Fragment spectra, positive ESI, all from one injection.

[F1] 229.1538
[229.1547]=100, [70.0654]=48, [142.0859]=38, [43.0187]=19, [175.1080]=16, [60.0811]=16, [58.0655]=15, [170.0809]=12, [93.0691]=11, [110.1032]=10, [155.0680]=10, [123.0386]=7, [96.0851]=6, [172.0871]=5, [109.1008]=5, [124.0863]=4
Ion formula probably C11H21N2O3+. Estimated probability 0.61. Elutes at 18.4 min.
Peak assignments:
229.1547 = C11H21N2O3+ precursor
175.1080 = C7H15N2O3+ (C4H6 lost)
170.0809 = C8H12NO3+ (C3H9N lost)
142.0859 = C7H12NO2+ (C4H9NO lost)
109.1008 = C8H13+
93.0691 = C7H9+
70.0654 = C4H8N+
60.0811 = C3H10N+
58.0655 = C3H8N+
43.0187 = C2H3O+

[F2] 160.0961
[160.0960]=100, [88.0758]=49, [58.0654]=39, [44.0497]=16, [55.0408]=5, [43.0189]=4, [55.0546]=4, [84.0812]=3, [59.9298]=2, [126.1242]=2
[M+H]+ of C7H13NO3; best candidate, uncertain: Betonicine, C[N+]1(C)CC(O)CC1C(=O)[O-]. Estimated probability 0.65. Elutes at 18.0 min.
Ranked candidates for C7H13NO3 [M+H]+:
Betonicine, C[N+]1(C)CC(O)CC1C(=O)[O-], p=0.65
none of these, p=0.35
Peak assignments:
160.0960 = C7H14NO3+ precursor
88.0758 = C4H10NO+ (C3H4O2 lost)
84.0812 = C5H10N+ (C2H4O3 lost)
58.0654 = C3H8N+
55.0546 = C4H7+
44.0497 = C2H6N+

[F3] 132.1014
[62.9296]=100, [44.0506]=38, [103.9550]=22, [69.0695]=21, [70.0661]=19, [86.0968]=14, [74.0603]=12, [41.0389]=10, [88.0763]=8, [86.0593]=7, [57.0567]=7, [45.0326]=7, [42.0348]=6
C6H14NO2+; most likely C6H13NO2 as [M+H]+. No structure assigned. Much of the strong signal is not assigned to this ion. Elutes at 18.7 min.

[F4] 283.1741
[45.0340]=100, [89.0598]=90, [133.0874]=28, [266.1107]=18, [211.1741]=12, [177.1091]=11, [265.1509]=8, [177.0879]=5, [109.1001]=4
Formula candidates: C12H27O7+ 0.65. If right, neutral C12H26O7, [M+H]+. If C12H27O7+: fragments: 109.1001 C8H13+, 89.0598 C4H9O2+, 45.0340 C2H5O+. Elutes at 17.9 min.

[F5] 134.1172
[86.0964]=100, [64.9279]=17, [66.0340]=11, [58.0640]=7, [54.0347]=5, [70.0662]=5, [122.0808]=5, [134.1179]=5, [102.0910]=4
C6H16NO2+; most likely C6H15NO2 as [M+H]+. No structure assigned. Estimated probability 0.90. Elutes at 18.6 min.
Peak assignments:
134.1179 = C6H16NO2+ precursor
86.0964 = C5H12N+ (CH4O2 lost)
58.0640 = C3H8N+ (C3H8O2 lost)
54.0347 = C3H4N+ (C3H12O2 lost)

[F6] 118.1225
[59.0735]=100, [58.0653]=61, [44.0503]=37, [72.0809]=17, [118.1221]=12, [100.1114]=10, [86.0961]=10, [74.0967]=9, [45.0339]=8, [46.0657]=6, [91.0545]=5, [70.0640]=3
Likely N,N-Diethylethanolamine, CCN(CC)CCO (C6H15NO, [M+H]+). Class: Organonitrogen compounds. Estimated probability 0.80. Elutes at 17.7 min.
Ranked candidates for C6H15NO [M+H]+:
N,N-Diethylethanolamine, CCN(CC)CCO, p=0.80
none of these, p=0.20
Peak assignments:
118.1221 = C6H16NO+ precursor
100.1114 = C6H14N+ (H2O lost)
86.0961 = C5H12N+ (CH4O lost)
74.0967 = C4H12N+ (C2H4O lost)
72.0809 = C4H10N+ (C2H6O lost)
58.0653 = C3H8N+ (C3H8O lost)
46.0657 = C2H8N+ (C4H8O lost)
45.0339 = C2H5O+ (C4H11N lost)
44.0503 = C2H6N+ (C4H10O lost)

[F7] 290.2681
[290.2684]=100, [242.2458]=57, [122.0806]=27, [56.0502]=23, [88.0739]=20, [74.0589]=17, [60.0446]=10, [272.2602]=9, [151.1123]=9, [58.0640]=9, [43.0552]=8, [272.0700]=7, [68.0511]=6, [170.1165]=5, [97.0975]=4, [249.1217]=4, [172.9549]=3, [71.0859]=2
[M+H]+ of C16H35NO3; a weak lead is N,N-bis(2-hydroxyethyl)dodecan-1-amine oxide, CCCCCCCCCCCC[N+]([O-])(CCO)CCO or something close to it. Class: Organonitrogen compounds. Estimated probability 0.50. Elutes at 18.0 min.
Ranked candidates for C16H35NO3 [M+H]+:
N,N-bis(2-hydroxyethyl)dodecan-1-amine oxide, CCCCCCCCCCCC[N+]([O-])(CCO)CCO, p=0.38
none of these, p=0.62
Peak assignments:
290.2684 = C16H36NO3+ precursor
242.2458 = C15H32NO+ (CH4O2 lost)
151.1123 = C10H15O+
122.0806 = C4H12NO3+
74.0589 = C3H8NO+
60.0446 = C2H6NO+
58.0640 = C3H8N+
56.0502 = C3H6N+
43.0552 = C3H7+

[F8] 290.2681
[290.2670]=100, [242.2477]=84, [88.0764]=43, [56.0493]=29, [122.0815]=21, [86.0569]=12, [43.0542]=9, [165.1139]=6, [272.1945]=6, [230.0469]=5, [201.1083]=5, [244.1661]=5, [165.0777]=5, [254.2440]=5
C16H36NO3+; most likely C16H35NO3 as [M+H]+. No structure assigned. Estimated probability 0.85. Elutes at 18.6 min.
Peak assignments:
290.2670 = C16H36NO3+ precursor
242.2477 = C15H32NO+ (CH4O2 lost)
122.0815 = C4H12NO3+
88.0764 = C4H10NO+
56.0493 = C3H6N+
43.0542 = C3H7+

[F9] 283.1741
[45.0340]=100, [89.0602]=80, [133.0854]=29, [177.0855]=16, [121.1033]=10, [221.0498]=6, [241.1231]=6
[M+H]+ of C12H26O7; best candidate, uncertain: Hexaethylene glycol, OCCOCCOCCOCCOCCOCCO. Class: Organooxygen compounds. Estimated probability 0.69. Elutes at 18.6 min.
Ranked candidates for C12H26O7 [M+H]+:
Hexaethylene glycol, OCCOCCOCCOCCOCCOCCO, p=0.69
none of these, p=0.31
Peak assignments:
133.0854 = C6H13O3+
89.0602 = C4H9O2+
45.0340 = C2H5O+

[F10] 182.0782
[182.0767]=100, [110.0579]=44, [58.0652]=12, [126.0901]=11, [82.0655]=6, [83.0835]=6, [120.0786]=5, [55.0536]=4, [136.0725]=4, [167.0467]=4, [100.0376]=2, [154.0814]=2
Formula candidates: C7H13NNaO3+ 0.11. Small ions: 82.0655 C5H8N+, 58.0652 C3H8N+, 55.0536 C4H7+. Elutes at 18.1 min.

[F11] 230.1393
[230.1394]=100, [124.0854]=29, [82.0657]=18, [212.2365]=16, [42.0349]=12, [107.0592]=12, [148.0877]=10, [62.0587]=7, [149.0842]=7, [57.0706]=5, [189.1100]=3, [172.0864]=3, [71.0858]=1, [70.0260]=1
Ion formula probably C12H16N5+. A better scan would help confirm this. Elutes at 18.2 min.

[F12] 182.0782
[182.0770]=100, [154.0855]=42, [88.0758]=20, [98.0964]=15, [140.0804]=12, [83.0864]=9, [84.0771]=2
Ion formula probably C7H13NNaO3+. A better scan would help confirm this. Estimated probability 0.66. Elutes at 18.7 min.
Peak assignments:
182.0770 = C7H13NNaO3+ precursor
98.0964 = C6H12N+ (CHNaO3 lost)
88.0758 = C4H10NO+ (C3H3NaO2 lost)
83.0864 = C6H11+ (CH2NNaO3 lost)

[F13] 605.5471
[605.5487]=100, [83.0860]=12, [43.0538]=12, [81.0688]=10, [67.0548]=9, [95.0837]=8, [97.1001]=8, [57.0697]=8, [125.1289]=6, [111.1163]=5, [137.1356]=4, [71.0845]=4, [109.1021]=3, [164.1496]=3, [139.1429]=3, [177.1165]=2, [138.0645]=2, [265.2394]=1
Ion formula probably C39H73O4+. Elutes at 18.0 min.
Peak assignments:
605.5487 = C39H73O4+ precursor
111.1163 = C8H15+
97.1001 = C7H13+
83.0860 = C6H11+
81.0688 = C6H9+
71.0845 = C5H11+
67.0548 = C5H7+
57.0697 = C4H9+
43.0538 = C3H7+

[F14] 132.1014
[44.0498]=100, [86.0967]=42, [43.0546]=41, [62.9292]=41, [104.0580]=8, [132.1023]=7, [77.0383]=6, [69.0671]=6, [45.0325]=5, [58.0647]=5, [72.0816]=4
[M+H]+ of C6H13NO2; a weak lead is Leucine, CC(C)CC(N)C(=O)O or something close to it. Estimated probability 0.61. Elutes at 18.0 min.
Ranked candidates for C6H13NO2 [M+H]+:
Leucine, CC(C)CC(N)C(=O)O, p=0.61
Isoleucine, CCC(C)C(N)C(=O)O, p=0.13
none of these, p=0.26
Peak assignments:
132.1023 = C6H14NO2+ precursor
86.0967 = C5H12N+ (CH2O2 lost)
58.0647 = C3H8N+ (C3H6O2 lost)
45.0325 = C2H5O+ (C4H9NO lost)
44.0498 = C2H6N+ (C4H8O2 lost)
43.0546 = C3H7+ (C3H7NO2 lost)

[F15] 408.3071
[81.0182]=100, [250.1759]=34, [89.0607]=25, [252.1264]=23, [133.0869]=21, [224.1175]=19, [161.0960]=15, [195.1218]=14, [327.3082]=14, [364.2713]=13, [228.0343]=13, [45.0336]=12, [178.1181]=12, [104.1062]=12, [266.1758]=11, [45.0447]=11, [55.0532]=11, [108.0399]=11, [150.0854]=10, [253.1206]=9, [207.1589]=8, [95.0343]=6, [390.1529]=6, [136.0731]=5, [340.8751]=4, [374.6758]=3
Small ions: 104.1062 C5H14NO+, 95.0343 C3H3N4+, 55.0532 C4H7+, 45.0336 C2H5O+. Elutes at 18.4 min.

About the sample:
Source: Homo sapiens
Acquired on: 6545 Q-TOF LC/MS
This injection: dose: 2 uL injection
Project: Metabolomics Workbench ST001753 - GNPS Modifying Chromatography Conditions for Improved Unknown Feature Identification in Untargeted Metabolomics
